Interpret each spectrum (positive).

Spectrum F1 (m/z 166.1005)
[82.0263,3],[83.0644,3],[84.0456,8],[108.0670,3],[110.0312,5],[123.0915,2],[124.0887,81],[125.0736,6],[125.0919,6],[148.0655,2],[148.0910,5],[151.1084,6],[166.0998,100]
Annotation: Neutral losses: C2H2O to 124.0887. Fragments with one fitting formula: 84.0456 C4H6NO+. Elutes at 8.0 min.

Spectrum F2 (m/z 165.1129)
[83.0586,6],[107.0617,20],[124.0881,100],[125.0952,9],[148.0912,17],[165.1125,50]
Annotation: Best ion formula, uncertain: C8H13N4+. Confidence 0.88. Elutes at 8.0 min.
Assigned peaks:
- 165.1125: precursor
- 124.0881: C6H10N3+ (C2H3N lost)
- 107.0617: C6H7N2+ (C2H6N2 lost)

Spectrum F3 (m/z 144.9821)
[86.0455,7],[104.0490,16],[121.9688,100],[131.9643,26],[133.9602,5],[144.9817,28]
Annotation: Best ion formula, uncertain: C5H2N2NaS+. A better scan would help confirm this. Much of the strong signal is not assigned to this ion. Elutes at 8.1 min.

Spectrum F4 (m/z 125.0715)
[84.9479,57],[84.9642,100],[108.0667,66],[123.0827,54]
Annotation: Best ion formula, uncertain: C6H9N2O+. May be an in-source fragment. Elutes at 6.9 min.

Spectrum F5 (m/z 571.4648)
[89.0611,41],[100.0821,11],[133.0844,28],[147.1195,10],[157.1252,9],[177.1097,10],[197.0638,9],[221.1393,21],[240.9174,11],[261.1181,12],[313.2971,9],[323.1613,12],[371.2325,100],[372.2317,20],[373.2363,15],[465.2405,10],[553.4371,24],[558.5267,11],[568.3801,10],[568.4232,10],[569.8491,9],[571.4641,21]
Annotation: Fragments with one fitting formula: 89.0611 C4H9O2+. Elutes at 6.7 min.

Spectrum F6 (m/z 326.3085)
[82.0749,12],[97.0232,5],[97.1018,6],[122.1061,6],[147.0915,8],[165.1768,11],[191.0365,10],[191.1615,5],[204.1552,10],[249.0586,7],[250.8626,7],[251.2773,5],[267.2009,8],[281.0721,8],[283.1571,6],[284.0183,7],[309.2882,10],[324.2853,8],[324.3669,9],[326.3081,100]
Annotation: The ion is C20H40NO2+. A better scan would help confirm this. Elutes at 6.8 min.

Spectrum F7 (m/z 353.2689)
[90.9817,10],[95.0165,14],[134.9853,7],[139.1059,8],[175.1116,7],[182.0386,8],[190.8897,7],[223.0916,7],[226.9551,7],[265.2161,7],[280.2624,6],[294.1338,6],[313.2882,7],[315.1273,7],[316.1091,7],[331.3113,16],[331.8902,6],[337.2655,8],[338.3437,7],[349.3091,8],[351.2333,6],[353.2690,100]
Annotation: Best ion formula, uncertain: C21H37O4+. A better scan would help confirm this. Elutes at 7.1 min.

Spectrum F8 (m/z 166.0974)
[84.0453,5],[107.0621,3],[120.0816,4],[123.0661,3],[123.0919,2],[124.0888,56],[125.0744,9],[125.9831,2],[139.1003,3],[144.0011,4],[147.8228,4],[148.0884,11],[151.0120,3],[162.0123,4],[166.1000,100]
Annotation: Fragments with one fitting formula: 120.0816 C8H10N+, 84.0453 C4H6NO+. Formula candidates: C8H12N3O+ (score 0.45, explains 39%). Elutes at 7.5 min.

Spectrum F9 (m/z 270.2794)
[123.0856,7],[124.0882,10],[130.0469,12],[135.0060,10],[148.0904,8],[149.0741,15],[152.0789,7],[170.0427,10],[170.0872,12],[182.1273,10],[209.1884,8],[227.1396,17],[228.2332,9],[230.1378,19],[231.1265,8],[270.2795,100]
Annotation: Best ion formula, uncertain: C17H36NO+. A better scan would help confirm this. Elutes at 7.2 min.

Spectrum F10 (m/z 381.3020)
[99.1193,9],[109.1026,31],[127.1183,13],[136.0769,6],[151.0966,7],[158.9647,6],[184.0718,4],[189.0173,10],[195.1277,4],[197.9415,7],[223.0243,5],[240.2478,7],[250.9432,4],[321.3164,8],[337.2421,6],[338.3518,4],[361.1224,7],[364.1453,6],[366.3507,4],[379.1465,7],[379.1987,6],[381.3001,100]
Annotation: Best ion formula, uncertain: C23H41O4+. A better scan would help confirm this. Elutes at 7.7 min.

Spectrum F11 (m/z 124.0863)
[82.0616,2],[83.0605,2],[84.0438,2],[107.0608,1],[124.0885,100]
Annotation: The ion is C6H10N3+. A better scan would help confirm this. Elutes at 7.2 min.

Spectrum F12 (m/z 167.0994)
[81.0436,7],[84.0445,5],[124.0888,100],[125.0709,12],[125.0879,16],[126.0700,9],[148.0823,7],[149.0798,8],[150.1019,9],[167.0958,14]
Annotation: Neutral losses: C2H2O to 125.0879. Elutes at 7.8 min.

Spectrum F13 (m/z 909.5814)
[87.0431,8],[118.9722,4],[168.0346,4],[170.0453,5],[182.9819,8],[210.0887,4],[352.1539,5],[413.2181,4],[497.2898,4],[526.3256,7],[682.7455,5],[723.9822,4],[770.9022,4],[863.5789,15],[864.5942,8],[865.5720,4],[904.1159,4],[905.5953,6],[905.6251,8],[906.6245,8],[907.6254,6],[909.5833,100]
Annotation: Neutral losses: CH2O2 to 863.5789. Fragments with one fitting formula: 87.0431 C4H7O2+. Elutes at 7.0 min.

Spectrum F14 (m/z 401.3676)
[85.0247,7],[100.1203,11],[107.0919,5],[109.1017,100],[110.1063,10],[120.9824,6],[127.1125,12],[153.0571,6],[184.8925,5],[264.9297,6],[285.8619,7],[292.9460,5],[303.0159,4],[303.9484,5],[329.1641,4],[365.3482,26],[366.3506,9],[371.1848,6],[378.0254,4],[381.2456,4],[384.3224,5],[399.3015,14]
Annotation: Neutral losses: 2 H2O to 365.3482. Fragments with one fitting formula: 127.1125 C8H15O+, 109.1017 C8H13+. Elutes at 7.7 min.

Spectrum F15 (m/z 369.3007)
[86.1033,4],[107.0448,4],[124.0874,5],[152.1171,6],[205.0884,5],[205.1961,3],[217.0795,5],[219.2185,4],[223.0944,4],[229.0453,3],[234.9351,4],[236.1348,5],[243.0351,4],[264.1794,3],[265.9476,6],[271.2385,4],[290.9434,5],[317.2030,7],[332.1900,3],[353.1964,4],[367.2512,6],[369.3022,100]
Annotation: Best ion formula, uncertain: C22H41O4+. A better scan would help confirm this. Elutes at 7.1 min.

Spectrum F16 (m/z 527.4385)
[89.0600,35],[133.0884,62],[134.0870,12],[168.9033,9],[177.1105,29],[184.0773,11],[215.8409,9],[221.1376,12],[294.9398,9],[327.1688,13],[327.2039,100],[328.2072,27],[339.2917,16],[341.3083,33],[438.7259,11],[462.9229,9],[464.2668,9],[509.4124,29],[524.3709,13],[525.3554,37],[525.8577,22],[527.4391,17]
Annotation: Fragments with one fitting formula: 89.0600 C4H9O2+. Elutes at 6.7 min.

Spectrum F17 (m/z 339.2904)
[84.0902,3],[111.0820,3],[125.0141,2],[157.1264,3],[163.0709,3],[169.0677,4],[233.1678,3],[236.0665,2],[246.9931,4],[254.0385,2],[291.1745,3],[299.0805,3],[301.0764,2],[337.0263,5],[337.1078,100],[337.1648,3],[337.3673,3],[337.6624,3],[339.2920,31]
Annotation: Best ion formula, uncertain: C21H39O3+. A better scan would help confirm this. Much of the strong signal is not assigned to this ion. Elutes at 7.4 min.

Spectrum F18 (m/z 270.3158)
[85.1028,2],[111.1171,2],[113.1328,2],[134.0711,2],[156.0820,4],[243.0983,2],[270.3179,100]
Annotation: The ion is C18H40N+. Elutes at 7.1 min.

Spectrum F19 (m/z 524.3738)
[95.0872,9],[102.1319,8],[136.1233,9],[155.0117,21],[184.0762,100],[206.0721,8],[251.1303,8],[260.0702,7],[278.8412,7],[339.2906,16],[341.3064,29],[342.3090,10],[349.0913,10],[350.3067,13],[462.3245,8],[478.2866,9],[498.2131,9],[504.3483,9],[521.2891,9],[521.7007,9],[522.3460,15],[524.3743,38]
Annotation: Best ion formula, uncertain: C26H55NO7P+. Confidence 0.77. Elutes at 6.8 min.
Assigned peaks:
- 524.3743: precursor
- 341.3064: C21H41O3+
- 339.2906: C21H39O3+
- 184.0762: C12H10NO+

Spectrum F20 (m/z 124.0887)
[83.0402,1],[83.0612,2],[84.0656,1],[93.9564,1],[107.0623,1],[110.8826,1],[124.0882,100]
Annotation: Neutral losses: NH3 to 107.0623. Fragments with one fitting formula: 83.0612 C4H7N2+. Elutes at 7.8 min.

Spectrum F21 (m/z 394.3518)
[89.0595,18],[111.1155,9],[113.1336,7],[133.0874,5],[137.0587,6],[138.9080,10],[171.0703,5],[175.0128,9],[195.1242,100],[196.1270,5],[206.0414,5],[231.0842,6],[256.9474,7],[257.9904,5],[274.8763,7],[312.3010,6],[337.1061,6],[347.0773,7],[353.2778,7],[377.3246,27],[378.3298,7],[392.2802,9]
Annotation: C21H48NO5+; most likely C21H44O5 as [M+NH4]+. No structure assigned. A better scan would help confirm this. Confidence 0.83. Elutes at 6.8 min.
Assigned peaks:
- 377.3246: C21H45O5+ (NH3 lost)
- 195.1242: C8H19O5+
- 113.1336: C8H17+
Candidates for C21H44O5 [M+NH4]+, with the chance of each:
- 2-[2-[2-(2-tridecoxyethoxy)ethoxy]ethoxy]ethanol, CCCCCCCCCCCCCOCCOCCOCCOCCO (0.21)
- not listed (0.79)

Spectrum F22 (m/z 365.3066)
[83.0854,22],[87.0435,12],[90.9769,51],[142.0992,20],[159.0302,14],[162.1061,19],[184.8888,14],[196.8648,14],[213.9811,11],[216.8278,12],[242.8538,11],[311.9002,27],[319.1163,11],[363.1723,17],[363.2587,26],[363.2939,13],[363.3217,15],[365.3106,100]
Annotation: Best ion formula, uncertain: C23H41O3+. A better scan would help confirm this. Elutes at 7.5 min.

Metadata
Species: Homo sapiens
Instrument: impact
Run details: extract: ethanol-water (9:1); clinical group: healthy; method: C18 reverse phase, ESI positive, Maxis Impact HD; material: feces; time: day 0
Dataset: Malawi Legume Study
